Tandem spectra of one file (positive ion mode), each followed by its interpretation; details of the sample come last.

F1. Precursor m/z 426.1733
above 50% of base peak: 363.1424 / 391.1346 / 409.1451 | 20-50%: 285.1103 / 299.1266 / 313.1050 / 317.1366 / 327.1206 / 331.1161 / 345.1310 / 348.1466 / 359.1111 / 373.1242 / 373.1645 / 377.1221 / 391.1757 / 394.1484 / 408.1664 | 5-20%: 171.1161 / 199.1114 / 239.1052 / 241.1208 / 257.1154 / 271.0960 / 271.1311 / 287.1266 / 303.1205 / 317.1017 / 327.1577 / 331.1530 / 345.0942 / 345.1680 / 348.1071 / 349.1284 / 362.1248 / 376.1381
Small ions: 171.1161 C13H15+. No confident formula. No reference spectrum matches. RT 266 s.

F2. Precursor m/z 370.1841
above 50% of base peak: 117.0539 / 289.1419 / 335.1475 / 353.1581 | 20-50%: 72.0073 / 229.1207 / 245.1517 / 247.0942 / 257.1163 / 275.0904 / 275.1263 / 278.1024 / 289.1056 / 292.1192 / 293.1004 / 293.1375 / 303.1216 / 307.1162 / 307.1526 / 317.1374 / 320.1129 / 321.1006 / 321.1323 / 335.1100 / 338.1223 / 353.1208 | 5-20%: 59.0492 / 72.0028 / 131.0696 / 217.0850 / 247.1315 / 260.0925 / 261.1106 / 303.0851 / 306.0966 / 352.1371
Losses from the precursor: NH3 to 353.1581, H2O + NH3 to 335.1475. Ranked ion formulas (unconfirmed): C18H28NO7+, score 0.89. Top candidate: [M+NH4]+ of C18H24O7. If C18H28NO7+: assigned ions: 353.1581 C18H25O7+, 335.1475 C18H23O6+, 321.1323 C17H21O6+, 317.1374 C18H21O5+, 307.1526 C17H23O5+, 307.1162 C16H19O6+, 303.1216 C17H19O5+, 293.1375 C16H21O5+, 293.1004 C15H17O6+, 289.1419 C17H21O4+, 289.1056 C16H17O5+, 275.1263 C16H19O4+, 275.0904 C15H15O5+, 261.1106 C15H17O4+, 257.1163 C16H17O3+, 247.1315 C15H19O3+, 245.1517 C16H21O2+, 229.1207 C15H17O2+, 131.0696 C6H11O3+, 117.0539 C5H9O3+, 59.0492 C3H7O+. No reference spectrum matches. RT 306 s.

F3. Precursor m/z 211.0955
above 50% of base peak: 94.0646 / 105.0693 [C8H9+ (C3H6O4 lost)] / 119.0597 / 137.0591 [C8H9O2+ (C3H6O2 lost)] | 20-50%: 109.0642 [C7H9O+ (C4H6O3 lost)] / 123.0797 [C8H11O+ (C3H4O3 lost)] / 133.0641 [C9H9O+ (C2H6O3 lost)] / 151.0746 [C9H11O2+ (C2H4O2 lost)] / 165.0901 [C10H13O2+ (CH2O2 lost)] / 179.0691 [C10H11O3+ (CH4O lost)] / 195.0906 | 5-20%: 81.0695 [C6H9+ (C5H6O4 lost)] / 91.0537 [C7H7+ (C4H8O4 lost)] / 93.0694 [C7H9+ (C4H6O4 lost)] / 95.0486 [C6H7O+ (C5H8O3 lost)] / 95.0849 [C7H11+ (C4H4O4 lost)] / 99.0436 [C5H7O2+ (C6H8O2 lost)] / 107.0850 [C8H11+ (C3H4O4 lost)] / 111.0436 [C6H7O2+ (C5H8O2 lost)] / 119.0844 [C9H11+ (C2H4O4 lost)] / 133.1002 [C10H13+ (CH2O4 lost)] / 135.0797 [C9H11O+ (C2H4O3 lost)] / 137.0953 [C9H13O+ (C2H2O3 lost)] / 147.0798 [C10H11O+ (CH2O2 + H2O lost)] / 147.1160 / 151.1106 / 153.0902 [C9H13O2+ (C2H2O2 lost)] / 161.0589 [C10H9O2+ (CH6O2 lost)] / 175.1108 / 193.0849 [C11H13O3+ (H2O lost)] / 193.1208 / 194.0436 / 194.0918 / 197.0797 [C10H13O4+ (CH2 lost)] / 211.0952 [precursor] | below 5%: 79.0539 [C6H7+ (C5H8O4 lost)]
The ion is C11H15O4+. (p = 1.00). RT 234 s.

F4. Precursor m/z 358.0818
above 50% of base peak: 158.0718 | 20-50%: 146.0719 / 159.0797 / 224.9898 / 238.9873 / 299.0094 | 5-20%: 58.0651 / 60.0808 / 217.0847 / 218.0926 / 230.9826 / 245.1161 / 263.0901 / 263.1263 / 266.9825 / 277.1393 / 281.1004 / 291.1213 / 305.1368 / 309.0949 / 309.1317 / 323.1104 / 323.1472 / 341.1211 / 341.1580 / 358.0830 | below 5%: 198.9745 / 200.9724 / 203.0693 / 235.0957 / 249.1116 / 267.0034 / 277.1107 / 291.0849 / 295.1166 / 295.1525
Likely calcium adduct ion: CaC10H24NO8S+. (p = 0.54). RT 312 s.

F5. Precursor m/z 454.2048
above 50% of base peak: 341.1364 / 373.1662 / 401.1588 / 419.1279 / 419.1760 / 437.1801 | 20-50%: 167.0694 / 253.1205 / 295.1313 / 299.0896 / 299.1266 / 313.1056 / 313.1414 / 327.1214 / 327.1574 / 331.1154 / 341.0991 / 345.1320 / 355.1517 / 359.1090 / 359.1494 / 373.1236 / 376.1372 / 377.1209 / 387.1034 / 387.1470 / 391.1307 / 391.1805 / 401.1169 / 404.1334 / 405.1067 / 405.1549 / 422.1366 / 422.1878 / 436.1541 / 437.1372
Best ion formula, uncertain: C22H32NO9+. Another ion of the same compound would help confirm this. RT 297 s.

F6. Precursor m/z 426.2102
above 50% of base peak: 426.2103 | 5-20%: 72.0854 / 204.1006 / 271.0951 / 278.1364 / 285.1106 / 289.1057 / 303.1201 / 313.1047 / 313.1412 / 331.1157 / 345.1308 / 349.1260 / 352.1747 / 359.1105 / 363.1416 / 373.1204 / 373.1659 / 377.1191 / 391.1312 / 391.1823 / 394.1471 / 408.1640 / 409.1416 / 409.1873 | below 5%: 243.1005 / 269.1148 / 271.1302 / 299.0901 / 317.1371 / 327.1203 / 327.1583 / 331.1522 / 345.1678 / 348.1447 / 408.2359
Best ion formula, uncertain: C21H32NO8+. RT 302 s.

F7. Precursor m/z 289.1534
above 50% of base peak: 86.0959 [C5H12N+] / 146.1168 [C7H16NO2+ (C9H5NO lost)] / 289.1519 [precursor] | 20-50%: 84.0439 [C4H6NO+] / 257.1270 [C15H17N2O2+ (CH4O lost)] | 5-20%: 116.0700 [C5H10NO2+ (C11H11NO lost)] / 144.0648 [C6H10NO3+ (C10H11N lost)] / 212.1268 [C11H18NO3+ (C5H3N lost)] / 272.1479 | below 5%: 69.0697 / 93.0695 / 95.0486 / 97.0643 / 107.0850 / 109.0643 / 143.0847 / 156.0646 / 157.1001 / 159.0793 / 171.1161 / 173.0949 / 183.1005 / 184.1322 / 185.0947 / 187.0743 / 187.1105 / 201.0892 / 211.0946 / 215.1059 / 229.0820 / 229.1217 / 239.0891 / 242.1033 / 243.0976 / 243.1365 / 271.0985
Ion C16H21N2O3+, likely [M+H]+ of C16H20N2O3; structure open. (p = 0.77). RT 255 s.

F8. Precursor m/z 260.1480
above 50% of base peak: 99.0436 [C5H7O2+ (C7H15NO3 lost)] / 200.0366 | 20-50%: 140.0158 / 172.0418 / 183.1008 [C10H15O3+ (C2H7NO2 lost)] | 5-20%: 86.0595 / 101.0593 [C5H9O2+ (C7H13NO3 lost)] / 111.0435 [C6H7O2+ (C6H15NO3 lost)] / 112.0211 / 119.0850 [C9H11+ (C3H11NO5 lost)] / 123.0799 [C8H11O+ (C4H11NO4 lost)] / 147.0798 [C10H11O+ (C2H11NO4 lost)] / 150.0905 [C9H12NO+ (C3H10O4 lost)] / 151.0746 [C9H11O2+ (C3H11NO3 lost)] / 165.0902 [C10H13O2+ (C2H9NO3 lost)] / 169.0850 [C9H13O3+ (C3H9NO2 lost)] / 175.0744 [C11H11O2+ (CH11NO3 lost)] / 178.0854 [C10H12NO2+ (C2H10O3 lost)] / 193.0851 [C11H13O3+ (CH9NO2 lost)] / 196.0959 [C10H14NO3+ (C2H8O2 lost)] / 201.1109 [C10H17O4+ (C2H5NO lost)] / 207.1004 [C12H15O3+ (2 H2O + NH3 lost)] / 211.0953 [C11H15O4+ (CH7NO lost)] / 225.1111 [C12H17O4+ (H2O + NH3 lost)] / 228.1213 [C11H18NO4+ (CH4O lost)] / 243.1214 [C12H19O5+ (NH3 lost)] | below 5%: 115.0750 / 118.0856 / 143.0694 / 152.1060 [C9H14NO+ (C3H8O4 lost)] / 179.1062 [C11H15O2+ (CH7NO3 lost)] / 200.1713 / 225.1459 / 228.0310 / 242.0926 / 251.1865
Ion C12H22NO5+, likely [M+NH4]+ of C12H18O5; structure open. (p = 0.70). RT 267 s.

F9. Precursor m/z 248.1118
above 50% of base peak: 111.0434 [C6H7O2+ (C4H11NO4 lost)] / 171.0643 [C8H11O4+ (C2H7NO2 lost)] / 199.0955 | 20-50%: 111.0798 [C7H11O+ (C3H7NO5 lost)] / 125.0954 [C8H13O+ (C2H5NO5 lost)] / 135.0797 [C9H11O+ (CH7NO5 lost)] / 143.1060 [C8H15O2+ (C2H3NO4 lost)] / 153.0902 [C9H13O2+ (CH5NO4 lost)] / 161.0800 [C7H13O4+ (C3H5NO2 lost)] / 163.0744 / 171.1007 [C9H15O3+ (CH3NO3 lost)] / 181.0850 / 195.1006 / 231.0850 [C10H15O6+ (NH3 lost)] / 231.1214 | 5-20%: 83.0851 [C6H11+ (C4H7NO6 lost)] / 101.0592 [C5H9O2+ (C5H9NO4 lost)] / 107.0849 [C8H11+ (C2H7NO6 lost)] / 113.0592 [C6H9O2+ (C4H9NO4 lost)] / 127.0749 [C7H11O2+ (C3H7NO4 lost)] / 139.0383 [C7H7O3+ (C3H11NO3 lost)] / 143.0695 [C7H11O3+ (C3H7NO3 lost)] / 153.0539 [C8H9O3+ (C2H9NO3 lost)] / 185.1161 / 189.0746 [C8H13O5+ (C2H5NO lost)] / 213.1110 | below 5%: 69.0696 / 93.0694 / 109.1005 [C8H13+ (C2H5NO6 lost)] / 125.0593 / 139.0747 / 159.0828 / 167.1060 / 188.0681 / 188.1061 / 216.0648
Ion C10H18NO6+, likely [M+NH4]+ of C10H14O6; structure open. (p = 0.91). RT 286 s.

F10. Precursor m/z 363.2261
above 50% of base peak: 363.2266 [precursor] | 20-50%: 319.2001 [C18H27N2O3+ (C2H4O lost)] | 5-20%: 105.0694 [C8H9+] / 109.1007 [C8H13+] / 118.0493 [C4H8NO3+] / 119.0850 [C9H11+] / 331.1265 / 345.1392 | below 5%: 95.0850 [C7H11+] / 102.0545 [C4H8NO2+] / 121.0645 [C8H9O+] / 135.0796 [C9H11O+] / 145.1006 [C11H13+] / 157.1004 [C12H13+] / 169.0997 [C13H13+ (C7H18N2O4 lost)] / 171.1160 [C13H15+ (C7H16N2O4 lost)] / 211.1112 / 211.1460 / 215.1055 [C14H15O2+ (C6H16N2O2 lost)] / 229.0844 / 229.1570 [C16H21O+ (C4H10N2O3 lost)] / 245.1523 [C16H21O2+ (C4H10N2O2 lost)] / 246.1845 [C16H24NO+ (C4H7NO3 lost)] / 257.1167 / 285.1140 / 289.1131 / 299.1283 / 303.1299 / 313.1138 / 317.1022 / 317.1414 / 327.1222 / 331.1641 / 345.0983 / 345.1780 / 346.1276
Best ion formula, uncertain: C20H31N2O4+. A better scan would help confirm this. (p = 0.90). RT 232 s.

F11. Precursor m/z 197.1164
above 50% of base peak: 179.1057 [C11H15O2+ (H2O lost)] / 197.1162 [precursor] | 20-50%: 107.0850 [C8H11+ (C3H6O3 lost)] / 133.1005 [C10H13+ (CH2O2 + H2O lost)] / 135.1161 [C10H15+ (CH2O3 lost)] / 161.0952 [C11H13O+ (2 H2O lost)] / 165.0538 / 166.0854 | 5-20%: 91.0537 [C7H7+ (C4H10O3 lost)] / 93.0694 [C7H9+ (C4H8O3 lost)] / 95.0486 [C6H7O+ (C5H10O2 lost)] / 105.0693 [C8H9+ (C3H8O3 lost)] / 109.0642 [C7H9O+ (C4H8O2 lost)] / 109.1007 [C8H13+ (C3H4O3 lost)] / 119.0849 [C9H11+ (C2H6O3 lost)] / 121.0641 [C8H9O+ (C3H8O2 lost)] / 123.0797 [C8H11O+ (C3H6O2 lost)] / 137.0591 [C8H9O2+ (C3H8O lost)] / 137.0954 [C9H13O+ (C2H4O2 lost)] / 138.0907 / 151.0746 [C9H11O2+ (C2H6O lost)] / 151.1110 [C10H15O+ (CH2O2 lost)] / 155.0694 [C8H11O3+ (C3H6 lost)] | below 5%: 67.0540 / 79.0538 / 81.0695 [C6H9+ (C5H8O3 lost)] / 95.0850 [C7H11+ (C4H6O3 lost)] / 97.0643 / 99.0434 / 123.0433 [C7H7O2+ (C4H10O lost)] / 123.1161 / 139.0747 / 167.1055 / 169.0849 / 179.0702 / 180.1101
[M+H]+ of C11H16O3, probably Loliolide, CC1(C)CC(O)CC2(C)OC(=O)C=C12. Likely class: Benzofurans. (p = 0.82). RT 254 s.
Chance of each structure for C11H16O3 [M+H]+: Loliolide, CC1(C)CC(O)CC2(C)OC(=O)C=C12, p=0.82; none of these, p=0.18

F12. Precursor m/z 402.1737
above 50% of base peak: 385.0565 | 20-50%: 86.0960 / 89.0592 [C4H9O2+] / 133.0853 [C6H13O3+] / 176.0910 [C7H14NO4+] / 340.0349 / 367.1368 [C18H23O8+ (H2O + NH3 lost)] | 5-20%: 73.0281 [C3H5O2+] / 80.0539 / 102.0672 / 144.0650 / 199.1797 / 205.0850 [C12H13O3+ (C6H15NO6 lost)] / 219.1004 [C13H15O3+ (C5H13NO6 lost)] / 229.0856 / 247.0954 / 261.1109 [C15H17O4+ (C3H11NO5 lost)] / 265.1046 / 275.0906 [C15H15O5+ (C3H13NO4 lost)] / 275.1260 [C16H19O4+ (C2H9NO5 lost)] / 279.1214 [C15H19O5+ (C3H9NO4 lost)] / 289.1061 [C16H17O5+ (C2H11NO4 lost)] / 293.1007 [C15H17O6+ (C3H11NO3 lost)] / 293.1368 [C16H21O5+ (C2H7NO4 lost)] / 303.1217 [C17H19O5+ (CH9NO4 lost)] / 307.1159 [C16H19O6+ (C2H9NO3 lost)] / 317.1001 [C17H17O6+ (CH11NO3 lost)] / 321.1318 [C17H21O6+ (CH7NO3 lost)] / 325.1271 [C16H21O7+ (C2H7NO2 lost)] / 335.1112 [C17H19O7+ (CH9NO2 lost)] / 339.1427 [C17H23O7+ (CH5NO2 lost)] / 349.1259 [C18H21O7+ (2 H2O + NH3 lost)] / 349.1632 / 353.1212 [C17H21O8+ (CH7NO lost)] / 367.1740 / 385.1435
The ion is C18H28NO9+. (p = 1.00). RT 288 s.

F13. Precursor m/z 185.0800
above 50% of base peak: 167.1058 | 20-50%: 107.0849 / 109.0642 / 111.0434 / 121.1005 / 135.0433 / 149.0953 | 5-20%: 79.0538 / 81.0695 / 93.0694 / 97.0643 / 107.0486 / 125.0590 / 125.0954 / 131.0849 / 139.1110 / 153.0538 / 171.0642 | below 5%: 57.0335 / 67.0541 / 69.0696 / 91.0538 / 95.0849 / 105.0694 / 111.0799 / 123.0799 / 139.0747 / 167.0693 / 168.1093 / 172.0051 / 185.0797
The ion is C9H13O4+. RT 264 s.

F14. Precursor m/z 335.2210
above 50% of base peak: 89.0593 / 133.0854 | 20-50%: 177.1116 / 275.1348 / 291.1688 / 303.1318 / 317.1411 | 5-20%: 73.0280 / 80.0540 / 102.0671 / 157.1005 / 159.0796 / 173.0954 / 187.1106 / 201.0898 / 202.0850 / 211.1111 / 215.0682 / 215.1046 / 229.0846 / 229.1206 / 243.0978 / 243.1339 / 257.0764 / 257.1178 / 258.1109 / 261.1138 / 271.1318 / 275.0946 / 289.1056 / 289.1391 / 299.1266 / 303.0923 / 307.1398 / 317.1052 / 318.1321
Ion C20H31O4+, likely [M+H]+ of C20H30O4; structure open. RT 268 s.

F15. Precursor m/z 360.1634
above 50% of base peak: 325.1266 [C16H21O7+ (H2O + NH3 lost)] / 342.1437 | 20-50%: 86.0959 [C5H12N+] / 176.0908 [C7H14NO4+ (C9H12O4 lost)] / 201.1227 / 247.0950 [C14H15O4+ (C2H11NO4 lost)] / 265.1054 [C14H17O5+ (C2H9NO3 lost)] / 279.1211 [C15H19O5+ (CH7NO3 lost)] / 282.0510 / 293.1008 [C15H17O6+ (CH9NO2 lost)] / 297.1314 [C15H21O6+ (CH5NO2 lost)] / 307.1158 [C16H19O6+ (2 H2O + NH3 lost)] / 311.1111 [C15H19O7+ (CH7NO lost)] / 328.0558 / 343.1369 [C16H23O8+ (NH3 lost)] | 5-20%: 67.0540 [C5H7+] / 72.0805 [C4H10N+] / 107.0488 [C7H7O+] / 116.0698 [C5H10NO2+] / 144.0647 [C6H10NO3+] / 149.0593 [C9H9O2+] / 163.0743 [C10H11O2+ (C6H15NO6 lost)] / 181.0853 [C10H13O3+ (C6H13NO5 lost)] / 201.0900 [C13H13O2+ (C3H13NO6 lost)] / 205.0854 / 219.0999 [C13H15O3+ (C3H11NO5 lost)] / 228.1583 [C12H22NO3+ (C4H4O5 lost)] / 233.0796 [C13H13O4+ (C3H13NO4 lost)] / 233.1161 [C14H17O3+ (C2H9NO5 lost)] / 251.0901 [C13H15O5+ (C3H11NO3 lost)] / 261.1108 [C15H17O4+ (CH9NO4 lost)] / 275.0898 [C15H15O5+ (CH11NO3 lost)] / 283.1158 [C14H19O6+ (C2H7NO2 lost)] / 286.1996 / 297.0954 [C14H17O7+ (C2H9NO lost)] / 325.0894
Best ion formula, uncertain: C16H26NO8+. Another ion of the same compound would help confirm this. (p = 0.83). RT 239 s.

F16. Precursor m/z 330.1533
above 50% of base peak: 235.0955 [C13H15O4+ (C2H9NO3 lost)] / 263.0879 / 267.1191 / 277.1034 / 281.1002 [C14H17O6+ (CH7NO lost)] / 295.1138 / 313.1237 | 20-50%: 99.0435 [C5H7O2+] / 175.0749 [C11H11O2+ (C4H13NO5 lost)] / 189.0898 [C12H13O2+ (C3H11NO5 lost)] / 191.1057 [C12H15O2+ (C3H9NO5 lost)] / 193.0847 [C11H13O3+ (C4H11NO4 lost)] / 207.1004 [C12H15O3+ (C3H9NO4 lost)] / 217.0847 [C13H13O3+ (C2H11NO4 lost)] / 221.0804 [C12H13O4+ (C3H11NO3 lost)] / 221.1151 / 242.1734 [C13H24NO3+ (C2O4 lost)] / 249.1106 [C14H17O4+ (CH7NO3 lost)] / 253.1061 [C13H17O5+ (C2H7NO2 lost)] / 277.1396 / 295.1499 / 298.1288 | 5-20%: 119.0849 [C9H11+] / 161.0943 [C11H13O+ (C4H11NO6 lost)] / 163.0745 [C10H11O2+ (C5H13NO5 lost)] / 165.0889 / 179.1045 / 203.0692 [C12H11O3+ (C3H13NO4 lost)] / 203.1069 / 225.1091 / 238.1051 / 245.0794 [C14H13O4+ (CH11NO3 lost)] / 267.1550 / 280.1158 [C14H18NO5+ (CH6O2 lost)] / 299.1115 [C14H19O7+ (CH5N lost)] / 313.1603
The ion is C15H24NO7+. (p = 1.00). RT 279 s.

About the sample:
Listed for the study as a whole: environmental samples, Synechococcus
Instrument: Q Exactive Plus
Preparation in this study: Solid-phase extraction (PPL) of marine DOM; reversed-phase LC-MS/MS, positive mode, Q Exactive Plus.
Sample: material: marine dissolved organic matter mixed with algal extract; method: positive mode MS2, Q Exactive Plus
Dataset: DOM Inter-Laboratory-LCMS-2021-Lab030
Repository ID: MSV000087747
